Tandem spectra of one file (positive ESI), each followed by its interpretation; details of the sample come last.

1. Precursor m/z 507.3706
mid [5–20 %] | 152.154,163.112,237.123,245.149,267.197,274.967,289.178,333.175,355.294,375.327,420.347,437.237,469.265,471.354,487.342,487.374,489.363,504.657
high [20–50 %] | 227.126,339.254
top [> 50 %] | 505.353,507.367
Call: Ion formula probably C30H51O6+. A better scan would help confirm this. It comes off at 299 s.

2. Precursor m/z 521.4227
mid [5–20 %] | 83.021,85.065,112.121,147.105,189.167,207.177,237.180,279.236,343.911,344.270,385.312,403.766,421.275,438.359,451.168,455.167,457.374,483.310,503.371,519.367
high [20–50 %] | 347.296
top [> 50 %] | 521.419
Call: Ion formula probably C32H57O5+. A better scan would help confirm this. It comes off at 297 s.

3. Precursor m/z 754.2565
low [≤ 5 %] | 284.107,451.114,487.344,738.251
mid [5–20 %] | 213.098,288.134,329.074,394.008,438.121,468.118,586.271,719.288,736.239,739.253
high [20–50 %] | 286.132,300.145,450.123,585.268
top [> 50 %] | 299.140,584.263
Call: Precursor loses H2O to 736.239. Ranked ion formulas (unconfirmed): C34H44NO18+ (91% of fragment height). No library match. It comes off at 236 s.

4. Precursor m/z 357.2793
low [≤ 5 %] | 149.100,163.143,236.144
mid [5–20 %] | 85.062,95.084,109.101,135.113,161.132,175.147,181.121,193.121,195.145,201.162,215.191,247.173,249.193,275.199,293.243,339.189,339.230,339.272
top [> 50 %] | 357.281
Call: Ion formula C24H37O2+; adduct and structure open. It comes off at 247 s.

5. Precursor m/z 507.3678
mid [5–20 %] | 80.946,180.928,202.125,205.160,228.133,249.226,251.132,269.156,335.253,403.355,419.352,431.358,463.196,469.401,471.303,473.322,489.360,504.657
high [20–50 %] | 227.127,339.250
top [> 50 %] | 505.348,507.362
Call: Ion formula probably C30H51O6+. A better scan would help confirm this. It comes off at 300 s.

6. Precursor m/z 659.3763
mid [5–20 %] | 89.058,131.069 [C6H11O3+],133.038,169.115,171.003,184.039,235.157,277.104,351.279,354.195,484.353,503.315,537.119,581.017,591.188,599.287,605.237,614.903,657.395
high [20–50 %] | 657.430
top [> 50 %] | 483.343 [C29H48NaO4+],659.377 [C35H56NaO10+ precursor]
Call: Ion formula probably C35H56NaO10+. A better scan would help confirm this. Confidence 0.77. It comes off at 284 s.

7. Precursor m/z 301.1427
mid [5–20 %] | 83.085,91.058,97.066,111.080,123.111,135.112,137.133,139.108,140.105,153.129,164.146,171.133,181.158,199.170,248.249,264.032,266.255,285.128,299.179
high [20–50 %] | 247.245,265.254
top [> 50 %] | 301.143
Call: Ion formula probably C16H22NaO4+. A better scan would help confirm this. It comes off at 282 s.

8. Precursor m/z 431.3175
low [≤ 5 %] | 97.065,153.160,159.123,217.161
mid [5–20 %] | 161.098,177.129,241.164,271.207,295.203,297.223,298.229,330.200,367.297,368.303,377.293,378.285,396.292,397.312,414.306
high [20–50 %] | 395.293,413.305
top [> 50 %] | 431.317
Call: Ion formula probably C27H43O4+. It comes off at 264 s.

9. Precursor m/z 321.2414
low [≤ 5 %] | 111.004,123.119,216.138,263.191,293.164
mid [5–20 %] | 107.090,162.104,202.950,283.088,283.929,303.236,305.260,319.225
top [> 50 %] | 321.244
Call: Ion formula probably C20H33O3+. A better scan would help confirm this. It comes off at 287 s.

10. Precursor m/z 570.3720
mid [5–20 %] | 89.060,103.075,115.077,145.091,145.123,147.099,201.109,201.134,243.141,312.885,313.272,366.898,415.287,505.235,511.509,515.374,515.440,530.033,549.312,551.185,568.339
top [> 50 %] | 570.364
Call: Small ions: 145.123 C8H17O2+, 89.060 C4H9O2+. No formula scored well. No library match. It comes off at 263 s.

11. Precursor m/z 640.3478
mid [5–20 %] | 89.058 [C4H9O2+],110.061 [C6H8NO+],134.059 [C8H8NO+],170.078,177.118,185.085,338.279 [C17H41NO3P+],362.152 [C12H29NO9P+],410.028,460.280 [C23H43NO6P+],538.291,557.318,582.233,637.890,638.404
high [20–50 %] | 478.293 [C23H45NO7P+],556.301 [C28H47NO8P+],604.312,622.340,623.336,637.394
top [> 50 %] | 337.272 [C21H37O3+]
Call: Ion C29H55NO12P+, likely [M+H]+ of C29H54NO12P; structure open. Class: Glycerophospholipids. A better scan would help confirm this. Confidence 0.86. It comes off at 247 s.
Ranked candidates for C29H54NO12P [M+H]+: CCCCCC=CCC=CCCCCCCCC(=O)OCC(O)COP(=O)(O)OCCNCC1(O)OCC(O)C(O)C1O, p=36%; CCCCCC=CCC=CCCCCCCCC(=O)OC(CO)COP(=O)(O)OCCNCC1(O)OCC(O)C(O)C1O, p=22%; Hexosyl LPE 18:2, CCCCCC=CCC=CCCCCCCCC(=O)OC(CO)COP(=O)(O)OCCNC1OC(CO)C(O)C(O)C1O, p=5%; none of these, p=37%

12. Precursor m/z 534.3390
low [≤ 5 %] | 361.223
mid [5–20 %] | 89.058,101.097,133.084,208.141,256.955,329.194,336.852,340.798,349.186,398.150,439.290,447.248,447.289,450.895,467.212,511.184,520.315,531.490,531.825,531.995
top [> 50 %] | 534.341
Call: Small ions: 101.097 C6H13O+, 89.058 C4H9O2+. No formula scored well. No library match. It comes off at 260 s.

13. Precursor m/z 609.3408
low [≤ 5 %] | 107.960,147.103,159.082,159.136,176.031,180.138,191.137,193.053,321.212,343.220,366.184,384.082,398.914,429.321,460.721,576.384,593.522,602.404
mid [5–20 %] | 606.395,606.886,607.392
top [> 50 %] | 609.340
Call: Ion formula probably C34H50NaO8+. This ion alone may not settle the call. It comes off at 293 s.

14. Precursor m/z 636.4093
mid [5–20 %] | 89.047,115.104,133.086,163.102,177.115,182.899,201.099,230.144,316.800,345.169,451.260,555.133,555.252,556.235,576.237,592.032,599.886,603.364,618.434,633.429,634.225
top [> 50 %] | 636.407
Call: Ion formula probably C33H59NNaO9+. This ion alone may not settle the call. It comes off at 271 s.

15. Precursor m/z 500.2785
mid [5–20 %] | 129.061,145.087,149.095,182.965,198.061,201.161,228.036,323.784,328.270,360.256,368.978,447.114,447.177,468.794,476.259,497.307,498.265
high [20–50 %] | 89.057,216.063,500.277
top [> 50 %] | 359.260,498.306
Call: Ion formula probably C23H44NNaO7P+. A better scan would help confirm this. It comes off at 244 s.

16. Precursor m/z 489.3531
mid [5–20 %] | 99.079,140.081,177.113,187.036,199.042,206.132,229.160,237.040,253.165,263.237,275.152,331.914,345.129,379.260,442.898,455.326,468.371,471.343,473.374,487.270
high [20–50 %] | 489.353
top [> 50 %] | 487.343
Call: Ion formula C30H49O5+; adduct and structure open. A better scan would help confirm this. It comes off at 297 s.

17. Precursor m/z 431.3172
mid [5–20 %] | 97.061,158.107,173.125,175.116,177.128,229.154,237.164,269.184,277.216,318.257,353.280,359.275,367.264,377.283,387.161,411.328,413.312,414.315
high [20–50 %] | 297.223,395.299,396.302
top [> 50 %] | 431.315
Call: Ion formula C27H43O4+; adduct and structure open. A better scan would help confirm this. It comes off at 262 s.

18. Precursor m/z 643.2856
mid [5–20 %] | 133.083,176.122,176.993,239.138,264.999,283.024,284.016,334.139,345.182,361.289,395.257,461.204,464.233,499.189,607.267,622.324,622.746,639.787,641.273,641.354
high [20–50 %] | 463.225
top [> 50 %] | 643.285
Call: Precursor loses 2 H2O to 607.267, C6H12O6 to 463.225. No formula scored well. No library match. It comes off at 255 s.

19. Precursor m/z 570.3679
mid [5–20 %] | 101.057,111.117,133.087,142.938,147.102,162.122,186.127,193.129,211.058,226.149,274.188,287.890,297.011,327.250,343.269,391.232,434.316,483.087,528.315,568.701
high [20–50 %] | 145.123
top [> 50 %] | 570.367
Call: Precursor loses C3H6 to 528.315. Small ions: 145.123 C8H17O2+, 111.117 C8H15+. No formula scored well. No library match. It comes off at 278 s.

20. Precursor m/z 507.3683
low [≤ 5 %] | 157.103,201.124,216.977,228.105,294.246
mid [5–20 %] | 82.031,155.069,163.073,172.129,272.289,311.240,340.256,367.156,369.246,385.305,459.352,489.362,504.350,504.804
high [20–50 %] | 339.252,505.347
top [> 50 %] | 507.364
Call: Ion formula probably C30H51O6+. A better scan would help confirm this. It comes off at 301 s.

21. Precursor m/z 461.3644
mid [5–20 %] | 83.092,134.955,155.106 [C9H15O2+],166.097,175.139,179.138,189.128 [C13H17O+],191.126 [C9H19O4+],203.149,206.162,206.982,224.171,287.198 [C19H27O2+],304.114,375.793,409.306 [C28H41O2+],441.301,445.337,447.317,458.334,459.319
top [> 50 %] | 165.091 [C10H13O2+]
Call: Ion formula probably C29H49O4+. A better scan would help confirm this. Confidence 0.81. It comes off at 284 s.
Ranked candidates for C29H48O4 [M+H]+: 13'-carboxy-alpha-tocopherol, Cc1c(C)c2c(c(C)c1O)CCC(C)(CCCC(C)CCCC(C)CCCC(C)C(=O)O)O2, p=25%; none of these, p=75%

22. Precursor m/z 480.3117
mid [5–20 %] | 147.101 [C7H15O3+],182.128,186.132,203.171,213.111 [C11H17O4+],224.174,266.259,306.276 [C20H36NO+],337.262,389.156,419.116,420.258,449.211,462.341,464.368,478.227,478.262,478.419,480.309 [C23H47NO7P+ precursor]
high [20–50 %] | 89.055,340.293
top [> 50 %] | 339.290 [C21H39O3+]
Call: A weak lead: LPE 18:1, C23H46NO7P, [M+H]+. Confidence 0.58. It comes off at 263 s.

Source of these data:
Organism: Homo sapiens
Acquired on: maXis
Data set: DrugMetabolism
Tags: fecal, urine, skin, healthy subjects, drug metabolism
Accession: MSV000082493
